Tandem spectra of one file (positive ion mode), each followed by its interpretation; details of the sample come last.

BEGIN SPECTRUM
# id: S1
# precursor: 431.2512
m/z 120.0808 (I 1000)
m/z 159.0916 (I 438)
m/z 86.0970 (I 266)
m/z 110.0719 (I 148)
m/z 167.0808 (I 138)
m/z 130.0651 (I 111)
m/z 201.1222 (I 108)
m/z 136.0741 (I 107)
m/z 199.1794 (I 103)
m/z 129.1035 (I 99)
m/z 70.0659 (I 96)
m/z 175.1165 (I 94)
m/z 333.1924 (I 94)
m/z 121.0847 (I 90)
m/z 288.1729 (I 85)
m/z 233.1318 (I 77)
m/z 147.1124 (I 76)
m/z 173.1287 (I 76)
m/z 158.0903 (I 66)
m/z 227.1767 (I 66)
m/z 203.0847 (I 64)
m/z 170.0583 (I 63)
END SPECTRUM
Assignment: Small ions: 173.1287 C8H17N2O2+, 159.0916 C10H11N2+, 147.1124 C6H15N2O2+, 130.0651 C9H8N+, 86.0970 C5H12N+. Often a marker: 159.0916 (tryptophan immonium), 86.0970 (leucine or isoleucine immonium); isomers are possible. Retention time: 3.5 min.

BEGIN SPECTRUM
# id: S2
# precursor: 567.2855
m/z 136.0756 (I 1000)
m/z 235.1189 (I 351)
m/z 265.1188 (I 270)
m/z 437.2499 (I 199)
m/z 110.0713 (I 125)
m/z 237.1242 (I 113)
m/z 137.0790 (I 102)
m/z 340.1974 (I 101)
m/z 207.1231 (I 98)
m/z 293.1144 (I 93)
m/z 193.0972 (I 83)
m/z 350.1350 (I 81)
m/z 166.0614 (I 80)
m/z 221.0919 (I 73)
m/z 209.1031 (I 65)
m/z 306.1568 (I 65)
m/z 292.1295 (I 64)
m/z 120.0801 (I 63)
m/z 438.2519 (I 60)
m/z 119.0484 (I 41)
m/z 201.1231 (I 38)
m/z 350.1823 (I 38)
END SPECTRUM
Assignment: Small ions: 136.0756 C8H10NO+, 110.0713 C5H8N3+. Often a marker: 136.0756 (tyrosine immonium); isomers are possible. Retention time: 3.5 min.

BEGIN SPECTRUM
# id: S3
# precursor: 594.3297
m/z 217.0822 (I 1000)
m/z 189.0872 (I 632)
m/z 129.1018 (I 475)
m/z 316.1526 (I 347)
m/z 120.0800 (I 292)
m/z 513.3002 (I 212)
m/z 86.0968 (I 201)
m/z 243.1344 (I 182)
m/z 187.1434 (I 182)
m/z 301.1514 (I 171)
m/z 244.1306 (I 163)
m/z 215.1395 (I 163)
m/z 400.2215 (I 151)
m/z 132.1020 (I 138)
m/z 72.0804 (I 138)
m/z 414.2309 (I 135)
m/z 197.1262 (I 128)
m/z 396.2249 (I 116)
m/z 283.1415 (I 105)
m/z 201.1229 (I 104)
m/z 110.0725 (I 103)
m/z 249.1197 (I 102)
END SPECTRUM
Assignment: Small ions: 132.1020 C6H14NO2+, 86.0968 C5H12N+, 72.0804 C4H10N+. Often a marker: 86.0968 (leucine or isoleucine immonium); isomers are possible. Retention time: 3.5 min.

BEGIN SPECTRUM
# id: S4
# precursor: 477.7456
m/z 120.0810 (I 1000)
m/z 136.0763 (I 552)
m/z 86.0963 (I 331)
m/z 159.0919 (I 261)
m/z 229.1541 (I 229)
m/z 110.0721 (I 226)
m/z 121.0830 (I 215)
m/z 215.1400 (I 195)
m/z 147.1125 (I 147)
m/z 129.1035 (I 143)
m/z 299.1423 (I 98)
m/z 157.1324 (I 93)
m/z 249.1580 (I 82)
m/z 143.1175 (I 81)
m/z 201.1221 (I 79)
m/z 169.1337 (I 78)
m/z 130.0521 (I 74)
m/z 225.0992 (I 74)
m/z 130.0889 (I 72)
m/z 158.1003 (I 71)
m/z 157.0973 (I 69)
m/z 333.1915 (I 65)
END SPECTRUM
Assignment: Small ions: 169.1337 C9H17N2O+, 159.0919 C10H11N2+, 157.0973 C7H13N2O2+, 147.1125 C6H15N2O2+, 143.1175 C7H15N2O+, 136.0763 C8H10NO+, 86.0963 C5H12N+. Often a marker: 159.0919 (tryptophan immonium), 136.0763 (tyrosine immonium), 86.0963 (leucine or isoleucine immonium); isomers are possible. Retention time: 3.5 min.

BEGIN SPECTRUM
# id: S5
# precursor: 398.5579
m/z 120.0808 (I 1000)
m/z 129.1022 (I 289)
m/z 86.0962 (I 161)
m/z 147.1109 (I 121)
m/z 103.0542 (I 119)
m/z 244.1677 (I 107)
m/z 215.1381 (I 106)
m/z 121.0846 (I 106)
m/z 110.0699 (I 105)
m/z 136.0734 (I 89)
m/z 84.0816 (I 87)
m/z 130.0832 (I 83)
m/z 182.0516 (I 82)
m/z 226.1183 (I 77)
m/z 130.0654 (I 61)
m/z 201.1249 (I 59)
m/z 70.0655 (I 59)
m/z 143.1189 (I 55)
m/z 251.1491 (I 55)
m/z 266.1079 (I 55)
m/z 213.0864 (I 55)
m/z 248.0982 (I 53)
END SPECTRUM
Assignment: Small ions: 130.0654 C9H8N+, 103.0542 C8H7+, 86.0962 C5H12N+, 70.0655 C4H8N+. Often a marker: 86.0962 (leucine or isoleucine immonium); isomers are possible. Retention time: 3.5 min.

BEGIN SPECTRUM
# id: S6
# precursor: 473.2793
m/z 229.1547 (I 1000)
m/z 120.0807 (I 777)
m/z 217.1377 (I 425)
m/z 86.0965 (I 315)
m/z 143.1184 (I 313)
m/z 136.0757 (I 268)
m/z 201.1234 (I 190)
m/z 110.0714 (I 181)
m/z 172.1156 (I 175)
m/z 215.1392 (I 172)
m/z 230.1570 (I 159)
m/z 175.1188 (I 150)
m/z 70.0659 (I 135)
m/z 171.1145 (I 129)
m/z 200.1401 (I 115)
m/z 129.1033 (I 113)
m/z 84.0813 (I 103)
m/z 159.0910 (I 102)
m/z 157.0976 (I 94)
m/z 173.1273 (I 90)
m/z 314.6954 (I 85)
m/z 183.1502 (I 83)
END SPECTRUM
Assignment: Likely formula C22H40N4O5S ([M+H]+, ion C22H41N4O5S+). (p = 0.83). Retention time: 3.5 min.

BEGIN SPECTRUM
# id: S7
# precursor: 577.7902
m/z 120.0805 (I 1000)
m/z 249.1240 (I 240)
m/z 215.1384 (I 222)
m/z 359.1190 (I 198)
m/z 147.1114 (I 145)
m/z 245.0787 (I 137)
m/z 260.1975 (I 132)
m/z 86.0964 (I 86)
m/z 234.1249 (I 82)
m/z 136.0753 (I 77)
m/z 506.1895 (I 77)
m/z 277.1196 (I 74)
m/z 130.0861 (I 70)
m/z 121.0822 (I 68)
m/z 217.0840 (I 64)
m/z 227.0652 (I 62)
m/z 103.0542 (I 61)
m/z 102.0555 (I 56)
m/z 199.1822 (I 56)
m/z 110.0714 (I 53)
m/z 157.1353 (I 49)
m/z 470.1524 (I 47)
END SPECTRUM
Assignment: Small ions: 130.0861 C6H12NO2+, 110.0714 C5H8N3+, 103.0542 C8H7+, 102.0555 C4H8NO2+, 86.0964 C5H12N+. Retention time: 3.5 min.

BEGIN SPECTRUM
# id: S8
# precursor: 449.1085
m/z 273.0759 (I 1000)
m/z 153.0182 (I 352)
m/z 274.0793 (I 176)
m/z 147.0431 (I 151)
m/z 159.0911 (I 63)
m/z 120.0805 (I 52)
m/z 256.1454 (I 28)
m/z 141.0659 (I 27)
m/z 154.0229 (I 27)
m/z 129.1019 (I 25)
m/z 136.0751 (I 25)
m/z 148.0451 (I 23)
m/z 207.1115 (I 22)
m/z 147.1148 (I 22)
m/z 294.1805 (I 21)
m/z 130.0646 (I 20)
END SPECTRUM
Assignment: Ion formula C21H21O11+; adduct and structure open. Class: Flavonoids. A better scan would help confirm this. (p = 0.97). Retention time: 3.5 min.

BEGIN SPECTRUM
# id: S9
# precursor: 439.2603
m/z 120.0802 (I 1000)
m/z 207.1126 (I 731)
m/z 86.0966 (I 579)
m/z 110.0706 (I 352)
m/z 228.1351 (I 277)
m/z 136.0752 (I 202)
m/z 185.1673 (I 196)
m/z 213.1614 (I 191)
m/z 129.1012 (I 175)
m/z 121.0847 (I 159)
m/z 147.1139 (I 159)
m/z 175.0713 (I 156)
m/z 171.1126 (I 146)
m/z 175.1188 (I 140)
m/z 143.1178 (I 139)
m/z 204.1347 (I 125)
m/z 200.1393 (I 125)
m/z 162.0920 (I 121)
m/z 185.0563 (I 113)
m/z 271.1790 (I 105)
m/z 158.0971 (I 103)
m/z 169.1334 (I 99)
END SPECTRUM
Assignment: Small ions: 171.1126 C8H15N2O2+, 169.1334 C9H17N2O+, 143.1178 C7H15N2O+, 86.0966 C5H12N+. Often a marker: 86.0966 (leucine or isoleucine immonium); isomers are possible. Retention time: 3.5 min.

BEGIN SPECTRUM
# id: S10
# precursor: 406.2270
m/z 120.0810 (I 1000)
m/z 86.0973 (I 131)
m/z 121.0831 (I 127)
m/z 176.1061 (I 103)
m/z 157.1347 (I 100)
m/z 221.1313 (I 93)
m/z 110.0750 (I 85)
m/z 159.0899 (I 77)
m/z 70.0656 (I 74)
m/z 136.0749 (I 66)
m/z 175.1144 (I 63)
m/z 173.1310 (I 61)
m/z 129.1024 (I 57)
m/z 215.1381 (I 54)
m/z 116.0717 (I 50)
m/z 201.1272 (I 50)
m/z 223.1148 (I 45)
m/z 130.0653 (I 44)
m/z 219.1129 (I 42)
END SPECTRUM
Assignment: Small ions: 70.0656 C4H8N+. Retention time: 3.5 min.

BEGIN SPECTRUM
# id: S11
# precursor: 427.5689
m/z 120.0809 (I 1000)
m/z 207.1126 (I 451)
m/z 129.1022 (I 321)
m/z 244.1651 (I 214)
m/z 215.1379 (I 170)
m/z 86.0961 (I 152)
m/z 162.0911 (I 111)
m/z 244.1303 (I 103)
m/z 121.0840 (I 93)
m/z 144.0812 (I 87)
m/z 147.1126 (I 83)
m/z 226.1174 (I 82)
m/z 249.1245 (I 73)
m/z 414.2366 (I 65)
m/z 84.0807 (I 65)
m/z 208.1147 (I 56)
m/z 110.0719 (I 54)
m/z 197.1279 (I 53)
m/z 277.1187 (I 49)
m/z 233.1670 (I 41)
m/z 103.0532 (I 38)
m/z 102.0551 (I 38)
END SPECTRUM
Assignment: Small ions: 147.1126 C6H15N2O2+, 144.0812 C10H10N+, 86.0961 C5H12N+, 84.0807 C5H10N+. Often a marker: 86.0961 (leucine or isoleucine immonium); isomers are possible. Retention time: 3.5 min.

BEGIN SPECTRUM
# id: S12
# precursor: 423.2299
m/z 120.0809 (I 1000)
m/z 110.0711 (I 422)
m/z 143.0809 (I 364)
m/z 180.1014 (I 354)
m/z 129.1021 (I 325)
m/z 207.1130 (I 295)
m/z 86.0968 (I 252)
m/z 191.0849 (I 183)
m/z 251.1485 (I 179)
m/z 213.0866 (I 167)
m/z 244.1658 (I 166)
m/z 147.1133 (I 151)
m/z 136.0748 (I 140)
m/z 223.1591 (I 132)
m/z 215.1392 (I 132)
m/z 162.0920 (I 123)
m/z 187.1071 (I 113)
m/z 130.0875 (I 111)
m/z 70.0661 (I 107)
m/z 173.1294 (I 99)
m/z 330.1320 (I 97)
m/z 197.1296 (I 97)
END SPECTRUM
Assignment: Small ions: 147.1133 C6H15N2O2+, 110.0711 C5H8N3+, 86.0968 C5H12N+. Often a marker: 110.0711 (histidine immonium), 86.0968 (leucine or isoleucine immonium); isomers are possible. Retention time: 3.6 min.

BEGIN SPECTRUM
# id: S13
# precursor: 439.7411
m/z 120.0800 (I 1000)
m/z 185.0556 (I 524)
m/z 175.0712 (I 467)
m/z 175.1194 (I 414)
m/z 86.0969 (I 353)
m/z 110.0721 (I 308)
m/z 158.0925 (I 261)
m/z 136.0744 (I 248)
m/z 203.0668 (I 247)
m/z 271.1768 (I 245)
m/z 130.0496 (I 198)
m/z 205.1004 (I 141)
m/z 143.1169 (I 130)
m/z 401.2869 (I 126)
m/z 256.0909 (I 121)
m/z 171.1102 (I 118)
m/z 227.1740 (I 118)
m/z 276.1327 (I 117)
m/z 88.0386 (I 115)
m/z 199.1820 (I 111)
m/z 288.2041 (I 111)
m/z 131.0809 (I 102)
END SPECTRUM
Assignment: Small ions: 158.0925 C6H12N3O2+, 131.0809 C5H11N2O2+, 130.0496 C5H8NO3+, 86.0969 C5H12N+. Often a marker: 86.0969 (leucine or isoleucine immonium); isomers are possible. Retention time: 3.6 min.

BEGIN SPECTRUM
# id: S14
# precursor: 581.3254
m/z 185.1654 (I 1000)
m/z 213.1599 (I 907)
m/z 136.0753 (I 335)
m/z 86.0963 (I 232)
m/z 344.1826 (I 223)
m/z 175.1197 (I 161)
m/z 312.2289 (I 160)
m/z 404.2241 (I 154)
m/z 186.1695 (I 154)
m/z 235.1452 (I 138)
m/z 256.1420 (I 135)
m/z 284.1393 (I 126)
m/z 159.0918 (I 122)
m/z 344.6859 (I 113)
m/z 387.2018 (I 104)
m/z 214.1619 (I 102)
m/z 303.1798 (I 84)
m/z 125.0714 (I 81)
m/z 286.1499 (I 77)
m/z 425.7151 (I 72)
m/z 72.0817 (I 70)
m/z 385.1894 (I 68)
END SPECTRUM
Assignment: Small ions: 159.0918 C10H11N2+, 136.0753 C8H10NO+, 125.0714 C6H9N2O+, 86.0963 C5H12N+. Often a marker: 136.0753 (tyrosine immonium), 86.0963 (leucine or isoleucine immonium); isomers are possible. Retention time: 3.6 min.

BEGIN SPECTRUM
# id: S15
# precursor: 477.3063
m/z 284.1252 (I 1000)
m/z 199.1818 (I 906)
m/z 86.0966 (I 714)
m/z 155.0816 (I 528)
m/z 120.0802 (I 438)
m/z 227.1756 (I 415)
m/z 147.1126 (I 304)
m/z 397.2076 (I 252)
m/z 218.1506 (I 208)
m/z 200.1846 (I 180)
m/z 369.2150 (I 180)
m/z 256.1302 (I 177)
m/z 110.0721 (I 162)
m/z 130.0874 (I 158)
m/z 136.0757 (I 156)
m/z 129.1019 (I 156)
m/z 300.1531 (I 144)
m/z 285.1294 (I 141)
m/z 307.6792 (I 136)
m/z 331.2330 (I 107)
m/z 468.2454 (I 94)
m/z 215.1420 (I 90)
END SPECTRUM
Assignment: Small ions: 155.0816 C7H11N2O2+, 147.1126 C6H15N2O2+, 136.0757 C8H10NO+, 86.0966 C5H12N+. Often a marker: 136.0757 (tyrosine immonium), 86.0966 (leucine or isoleucine immonium); isomers are possible. Retention time: 3.6 min.

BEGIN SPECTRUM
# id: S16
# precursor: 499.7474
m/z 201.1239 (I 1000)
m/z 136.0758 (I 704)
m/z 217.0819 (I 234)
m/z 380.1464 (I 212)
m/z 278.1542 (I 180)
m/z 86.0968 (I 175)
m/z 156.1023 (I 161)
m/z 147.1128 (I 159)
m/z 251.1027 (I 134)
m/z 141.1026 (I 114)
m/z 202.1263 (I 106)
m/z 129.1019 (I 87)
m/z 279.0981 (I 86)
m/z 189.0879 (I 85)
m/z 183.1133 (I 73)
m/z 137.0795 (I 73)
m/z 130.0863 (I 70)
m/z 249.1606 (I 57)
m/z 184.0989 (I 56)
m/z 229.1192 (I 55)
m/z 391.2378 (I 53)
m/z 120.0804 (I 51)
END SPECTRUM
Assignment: Small ions: 156.1023 C8H14NO2+, 147.1128 C6H15N2O2+, 141.1026 C7H13N2O+, 136.0758 C8H10NO+, 130.0863 C6H12NO2+, 86.0968 C5H12N+. Often a marker: 136.0758 (tyrosine immonium), 86.0968 (leucine or isoleucine immonium); isomers are possible. Retention time: 3.6 min.

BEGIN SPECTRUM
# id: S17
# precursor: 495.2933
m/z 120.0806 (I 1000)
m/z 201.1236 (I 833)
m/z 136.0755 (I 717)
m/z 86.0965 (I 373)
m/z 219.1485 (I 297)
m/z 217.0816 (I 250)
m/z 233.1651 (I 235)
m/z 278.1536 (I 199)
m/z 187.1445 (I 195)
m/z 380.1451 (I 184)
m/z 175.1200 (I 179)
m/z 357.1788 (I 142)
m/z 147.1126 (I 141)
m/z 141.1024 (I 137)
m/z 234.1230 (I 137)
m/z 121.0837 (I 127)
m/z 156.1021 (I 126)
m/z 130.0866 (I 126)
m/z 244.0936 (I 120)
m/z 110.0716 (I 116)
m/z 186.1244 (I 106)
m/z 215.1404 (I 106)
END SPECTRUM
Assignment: Small ions: 156.1021 C8H14NO2+, 147.1126 C6H15N2O2+, 141.1024 C7H13N2O+, 136.0755 C8H10NO+, 130.0866 C6H12NO2+, 110.0716 C5H8N3+, 86.0965 C5H12N+. Often a marker: 136.0755 (tyrosine immonium), 86.0965 (leucine or isoleucine immonium); isomers are possible. Retention time: 3.6 min.

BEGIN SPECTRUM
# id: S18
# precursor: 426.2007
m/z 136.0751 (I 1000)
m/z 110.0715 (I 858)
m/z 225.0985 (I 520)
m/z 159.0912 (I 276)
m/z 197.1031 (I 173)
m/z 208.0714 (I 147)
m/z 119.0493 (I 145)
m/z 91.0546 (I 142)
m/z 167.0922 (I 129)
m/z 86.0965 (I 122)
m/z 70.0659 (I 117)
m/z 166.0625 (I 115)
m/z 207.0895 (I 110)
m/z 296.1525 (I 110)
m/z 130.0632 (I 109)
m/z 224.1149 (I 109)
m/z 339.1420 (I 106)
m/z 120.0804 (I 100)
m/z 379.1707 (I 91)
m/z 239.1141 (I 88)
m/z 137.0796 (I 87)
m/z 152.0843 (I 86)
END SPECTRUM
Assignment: Small ions: 159.0912 C10H11N2+, 110.0715 C5H8N3+, 91.0546 C7H7+, 86.0965 C5H12N+. Often a marker: 159.0912 (tryptophan immonium), 110.0715 (histidine immonium); isomers are possible. Retention time: 3.6 min.

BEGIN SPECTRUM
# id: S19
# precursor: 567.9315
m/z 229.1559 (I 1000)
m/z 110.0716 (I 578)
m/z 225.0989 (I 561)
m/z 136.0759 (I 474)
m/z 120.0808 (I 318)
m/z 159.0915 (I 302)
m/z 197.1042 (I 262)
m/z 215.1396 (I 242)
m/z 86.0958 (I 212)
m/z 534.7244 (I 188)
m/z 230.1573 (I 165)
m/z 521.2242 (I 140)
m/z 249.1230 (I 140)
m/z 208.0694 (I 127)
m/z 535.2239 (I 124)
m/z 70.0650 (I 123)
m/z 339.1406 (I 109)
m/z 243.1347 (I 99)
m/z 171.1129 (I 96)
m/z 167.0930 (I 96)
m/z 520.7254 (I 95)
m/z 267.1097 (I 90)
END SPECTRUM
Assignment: Small ions: 171.1129 C8H15N2O2+, 167.0930 C7H11N4O+, 159.0915 C10H11N2+, 136.0759 C8H10NO+, 110.0716 C5H8N3+, 86.0958 C5H12N+, 70.0650 C4H8N+. Often a marker: 159.0915 (tryptophan immonium), 136.0759 (tyrosine immonium), 110.0716 (histidine immonium); isomers are possible. Retention time: 3.6 min.

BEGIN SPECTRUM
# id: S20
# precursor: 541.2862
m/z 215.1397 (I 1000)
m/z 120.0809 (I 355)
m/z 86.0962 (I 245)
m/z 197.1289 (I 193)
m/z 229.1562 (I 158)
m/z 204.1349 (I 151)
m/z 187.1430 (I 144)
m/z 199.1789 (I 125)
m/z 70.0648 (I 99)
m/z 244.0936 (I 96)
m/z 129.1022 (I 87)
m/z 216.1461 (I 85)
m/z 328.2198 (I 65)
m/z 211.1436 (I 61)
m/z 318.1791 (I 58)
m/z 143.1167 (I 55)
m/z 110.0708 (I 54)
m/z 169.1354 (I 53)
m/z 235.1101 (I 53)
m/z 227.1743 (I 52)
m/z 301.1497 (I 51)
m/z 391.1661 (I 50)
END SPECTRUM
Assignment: Best ion formula, uncertain: C23H42N4NaO9+. Another ion of the same compound would help confirm this. (p = 0.56). Retention time: 3.6 min.

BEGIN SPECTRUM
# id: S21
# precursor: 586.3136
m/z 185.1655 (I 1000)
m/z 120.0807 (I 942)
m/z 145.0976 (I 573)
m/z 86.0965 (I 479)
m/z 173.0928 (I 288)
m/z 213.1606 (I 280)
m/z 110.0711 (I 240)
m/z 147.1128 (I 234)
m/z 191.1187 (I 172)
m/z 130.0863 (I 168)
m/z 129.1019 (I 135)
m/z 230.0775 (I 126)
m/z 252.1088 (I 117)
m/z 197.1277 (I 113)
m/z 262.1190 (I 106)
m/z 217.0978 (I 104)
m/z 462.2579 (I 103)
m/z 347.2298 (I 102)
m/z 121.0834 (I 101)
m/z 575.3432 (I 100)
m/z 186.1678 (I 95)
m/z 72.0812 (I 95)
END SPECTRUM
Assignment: Small ions: 147.1128 C6H15N2O2+, 145.0976 C6H13N2O2+, 130.0863 C6H12NO2+, 110.0711 C5H8N3+, 86.0965 C5H12N+, 72.0812 C4H10N+. Often a marker: 110.0711 (histidine immonium), 86.0965 (leucine or isoleucine immonium); isomers are possible. Retention time: 3.7 min.

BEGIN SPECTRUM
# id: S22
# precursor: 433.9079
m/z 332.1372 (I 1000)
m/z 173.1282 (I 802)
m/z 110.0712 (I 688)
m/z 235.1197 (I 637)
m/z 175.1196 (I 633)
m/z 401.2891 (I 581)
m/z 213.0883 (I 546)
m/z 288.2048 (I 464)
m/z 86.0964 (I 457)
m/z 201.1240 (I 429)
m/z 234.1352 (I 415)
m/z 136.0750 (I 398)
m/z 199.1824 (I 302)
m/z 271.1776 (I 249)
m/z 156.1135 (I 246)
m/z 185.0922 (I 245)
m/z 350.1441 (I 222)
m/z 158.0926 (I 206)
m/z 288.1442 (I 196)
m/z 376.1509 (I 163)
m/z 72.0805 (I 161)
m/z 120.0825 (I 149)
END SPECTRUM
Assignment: Small ions: 173.1282 C8H17N2O2+, 158.0926 C6H12N3O2+, 156.1135 C7H14N3O+, 110.0712 C5H8N3+, 86.0964 C5H12N+, 72.0805 C4H10N+. Often a marker: 110.0712 (histidine immonium), 86.0964 (leucine or isoleucine immonium); isomers are possible. Retention time: 3.7 min.

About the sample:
Species: Mus musculus
Acquired on: impact
Study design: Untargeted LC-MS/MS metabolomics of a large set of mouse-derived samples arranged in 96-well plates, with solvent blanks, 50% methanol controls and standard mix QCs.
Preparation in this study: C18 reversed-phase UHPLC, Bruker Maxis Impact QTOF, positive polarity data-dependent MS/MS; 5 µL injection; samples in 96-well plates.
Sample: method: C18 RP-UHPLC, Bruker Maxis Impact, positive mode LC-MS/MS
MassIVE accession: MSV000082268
